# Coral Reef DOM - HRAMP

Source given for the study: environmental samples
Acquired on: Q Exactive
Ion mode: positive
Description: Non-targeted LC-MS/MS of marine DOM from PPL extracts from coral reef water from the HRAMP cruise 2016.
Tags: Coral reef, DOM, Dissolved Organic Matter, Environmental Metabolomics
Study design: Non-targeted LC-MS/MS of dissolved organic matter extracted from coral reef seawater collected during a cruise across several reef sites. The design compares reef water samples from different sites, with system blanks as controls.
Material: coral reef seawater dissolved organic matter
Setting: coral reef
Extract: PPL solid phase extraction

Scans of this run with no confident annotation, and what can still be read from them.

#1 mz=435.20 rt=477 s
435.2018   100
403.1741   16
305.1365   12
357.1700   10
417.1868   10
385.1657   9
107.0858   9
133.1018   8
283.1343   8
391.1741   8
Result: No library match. No formula scored well. By mass alone: 133.1018 C10H13+, 107.0858 C8H11+.

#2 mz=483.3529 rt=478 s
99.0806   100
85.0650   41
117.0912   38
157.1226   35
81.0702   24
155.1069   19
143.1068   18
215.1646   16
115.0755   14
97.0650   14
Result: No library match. No formula scored well. By mass alone: 157.1226 C9H17O2+, 155.1069 C9H15O2+, 143.1068 C8H15O2+, 117.0912 C6H13O2+, 115.0755 C6H11O2+, 99.0806 C6H11O+, 97.0650 C6H9O+, 85.0650 C5H9O+, 81.0702 C6H9+.

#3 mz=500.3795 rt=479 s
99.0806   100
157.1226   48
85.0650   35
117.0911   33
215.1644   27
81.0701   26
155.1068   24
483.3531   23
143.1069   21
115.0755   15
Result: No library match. No formula scored well. By mass alone: 157.1226 C9H17O2+, 155.1068 C9H15O2+, 143.1069 C8H15O2+, 117.0911 C6H13O2+, 115.0755 C6H11O2+, 99.0806 C6H11O+, 85.0650 C5H9O+, 81.0701 C6H9+.

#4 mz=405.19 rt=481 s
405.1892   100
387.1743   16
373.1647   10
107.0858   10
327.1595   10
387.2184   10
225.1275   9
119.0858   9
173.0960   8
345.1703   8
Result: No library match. No formula scored well. By mass alone: 119.0858 C9H11+, 107.0858 C8H11+.

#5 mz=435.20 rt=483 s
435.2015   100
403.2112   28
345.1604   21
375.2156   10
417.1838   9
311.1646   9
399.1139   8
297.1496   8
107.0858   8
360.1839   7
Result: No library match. No formula scored well. By mass alone: 107.0858 C8H11+.

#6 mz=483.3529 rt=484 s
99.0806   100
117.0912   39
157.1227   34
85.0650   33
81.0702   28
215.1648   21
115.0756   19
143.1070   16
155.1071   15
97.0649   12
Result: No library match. No formula scored well. By mass alone: 157.1227 C9H17O2+, 155.1071 C9H15O2+, 143.1070 C8H15O2+, 117.0912 C6H13O2+, 115.0756 C6H11O2+, 99.0806 C6H11O+, 97.0649 C6H9O+, 85.0650 C5H9O+, 81.0702 C6H9+.

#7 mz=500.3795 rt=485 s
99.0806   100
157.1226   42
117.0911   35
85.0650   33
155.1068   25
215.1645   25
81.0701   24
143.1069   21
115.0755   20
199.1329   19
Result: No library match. No formula scored well. By mass alone: 157.1226 C9H17O2+, 155.1068 C9H15O2+, 143.1069 C8H15O2+, 117.0911 C6H13O2+, 115.0755 C6H11O2+, 99.0806 C6H11O+, 85.0650 C5H9O+, 81.0701 C6H9+.

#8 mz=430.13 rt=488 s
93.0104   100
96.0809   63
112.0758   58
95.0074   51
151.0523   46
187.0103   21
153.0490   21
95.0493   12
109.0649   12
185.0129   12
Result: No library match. No formula scored well. By mass alone: 112.0758 C6H10NO+, 109.0649 C7H9O+, 96.0809 C6H10N+, 95.0493 C6H7O+.

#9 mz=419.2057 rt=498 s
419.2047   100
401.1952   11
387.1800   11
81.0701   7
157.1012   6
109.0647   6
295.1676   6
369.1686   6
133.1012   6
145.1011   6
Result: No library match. No formula scored well. By mass alone: 157.1012 C12H13+, 145.1011 C11H13+, 133.1012 C10H13+, 109.0647 C7H9O+, 81.0701 C6H9+.

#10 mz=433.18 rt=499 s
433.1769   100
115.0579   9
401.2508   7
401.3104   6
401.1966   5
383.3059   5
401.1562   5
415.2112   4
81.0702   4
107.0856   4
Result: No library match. No formula scored well. By mass alone: 107.0856 C8H11+, 81.0702 C6H9+.

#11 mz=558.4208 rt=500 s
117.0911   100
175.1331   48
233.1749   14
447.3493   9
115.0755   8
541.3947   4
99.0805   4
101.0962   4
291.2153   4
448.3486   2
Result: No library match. No formula scored well. By mass alone: 117.0911 C6H13O2+, 115.0755 C6H11O2+.

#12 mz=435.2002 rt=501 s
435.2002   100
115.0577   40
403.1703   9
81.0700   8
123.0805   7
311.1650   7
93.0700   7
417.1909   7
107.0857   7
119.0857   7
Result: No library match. No formula scored well. By mass alone: 123.0805 C8H11O+, 119.0857 C9H11+, 107.0857 C8H11+, 93.0700 C7H9+, 81.0700 C6H9+.

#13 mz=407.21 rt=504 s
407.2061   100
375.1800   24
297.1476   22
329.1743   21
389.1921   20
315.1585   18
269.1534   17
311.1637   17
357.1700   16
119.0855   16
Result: Likely calcium adduct ion: CaC16H36N4O3Cl+.

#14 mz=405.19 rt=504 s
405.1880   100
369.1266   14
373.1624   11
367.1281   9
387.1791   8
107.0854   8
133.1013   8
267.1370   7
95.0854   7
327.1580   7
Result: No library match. No formula scored well. By mass alone: 133.1013 C10H13+, 107.0854 C8H11+, 95.0854 C7H11+.

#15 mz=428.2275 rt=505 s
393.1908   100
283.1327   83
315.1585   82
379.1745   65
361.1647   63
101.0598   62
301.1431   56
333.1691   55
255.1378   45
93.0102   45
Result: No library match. No formula scored well. By mass alone: 101.0598 C5H9O2+.

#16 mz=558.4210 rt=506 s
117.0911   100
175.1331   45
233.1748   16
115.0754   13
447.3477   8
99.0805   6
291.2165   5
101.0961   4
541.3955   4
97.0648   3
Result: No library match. No formula scored well. By mass alone: 117.0911 C6H13O2+, 115.0754 C6H11O2+, 99.0805 C6H11O+.

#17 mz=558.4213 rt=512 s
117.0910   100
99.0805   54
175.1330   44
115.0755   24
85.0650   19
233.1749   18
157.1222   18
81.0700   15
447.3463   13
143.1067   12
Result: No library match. No formula scored well. By mass alone: 143.1067 C8H15O2+, 117.0910 C6H13O2+, 115.0755 C6H11O2+, 99.0805 C6H11O+, 85.0650 C5H9O+, 81.0700 C6H9+.

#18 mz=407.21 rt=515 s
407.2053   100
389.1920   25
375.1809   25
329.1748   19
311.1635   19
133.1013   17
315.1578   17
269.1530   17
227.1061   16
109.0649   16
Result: Likely calcium adduct ion: CaC16H36N4O3Cl+.

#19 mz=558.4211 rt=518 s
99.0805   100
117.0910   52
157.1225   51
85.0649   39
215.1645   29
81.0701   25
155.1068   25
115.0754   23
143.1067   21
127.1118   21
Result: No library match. No formula scored well. By mass alone: 157.1225 C9H17O2+, 155.1068 C9H15O2+, 143.1067 C8H15O2+, 127.1118 C8H15O+, 117.0910 C6H13O2+, 115.0754 C6H11O2+, 99.0805 C6H11O+, 85.0649 C5H9O+, 81.0701 C6H9+.

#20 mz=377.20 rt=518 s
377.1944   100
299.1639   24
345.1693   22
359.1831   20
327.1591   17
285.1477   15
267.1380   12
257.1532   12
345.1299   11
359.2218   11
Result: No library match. No formula scored well.

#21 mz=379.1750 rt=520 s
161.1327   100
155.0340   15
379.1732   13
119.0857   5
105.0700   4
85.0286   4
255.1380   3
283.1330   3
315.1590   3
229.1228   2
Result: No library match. No formula scored well. By mass alone: 161.1327 C12H17+.

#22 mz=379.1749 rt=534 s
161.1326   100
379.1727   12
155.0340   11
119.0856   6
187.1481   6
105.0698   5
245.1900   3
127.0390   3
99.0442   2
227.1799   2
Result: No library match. No formula scored well. By mass alone: 161.1326 C12H17+, 119.0856 C9H11+.

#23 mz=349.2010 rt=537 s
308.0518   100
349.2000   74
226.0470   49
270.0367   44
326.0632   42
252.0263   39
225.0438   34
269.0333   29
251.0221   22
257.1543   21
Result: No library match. No formula scored well.

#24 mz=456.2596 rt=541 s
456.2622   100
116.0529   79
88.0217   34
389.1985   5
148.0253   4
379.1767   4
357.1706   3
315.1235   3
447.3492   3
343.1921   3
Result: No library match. No formula scored well.

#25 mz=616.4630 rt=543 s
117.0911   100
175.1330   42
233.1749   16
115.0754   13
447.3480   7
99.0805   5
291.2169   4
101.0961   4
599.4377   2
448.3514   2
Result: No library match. No formula scored well. By mass alone: 117.0911 C6H13O2+, 115.0754 C6H11O2+.

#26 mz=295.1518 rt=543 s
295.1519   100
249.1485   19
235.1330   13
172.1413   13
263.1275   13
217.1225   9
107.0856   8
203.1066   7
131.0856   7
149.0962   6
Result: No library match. No formula scored well. By mass alone: 131.0856 C10H11+, 107.0856 C8H11+.

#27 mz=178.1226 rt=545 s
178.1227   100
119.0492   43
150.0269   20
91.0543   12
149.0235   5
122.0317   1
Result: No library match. No formula scored well. By mass alone: 91.0543 C7H7+.

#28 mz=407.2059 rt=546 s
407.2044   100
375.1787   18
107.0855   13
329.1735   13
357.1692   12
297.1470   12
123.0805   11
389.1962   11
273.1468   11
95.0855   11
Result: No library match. No formula scored well. By mass alone: 123.0805 C8H11O+, 107.0855 C8H11+, 95.0855 C7H11+.

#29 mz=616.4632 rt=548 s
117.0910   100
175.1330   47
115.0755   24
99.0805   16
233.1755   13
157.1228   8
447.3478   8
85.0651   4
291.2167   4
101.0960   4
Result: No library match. No formula scored well. By mass alone: 157.1228 C9H17O2+, 117.0910 C6H13O2+, 115.0755 C6H11O2+, 99.0805 C6H11O+.

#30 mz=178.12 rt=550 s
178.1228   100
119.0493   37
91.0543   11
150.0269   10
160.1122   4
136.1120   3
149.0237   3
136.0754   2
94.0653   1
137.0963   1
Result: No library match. No formula scored well. By mass alone: 136.1120 C9H14N+.
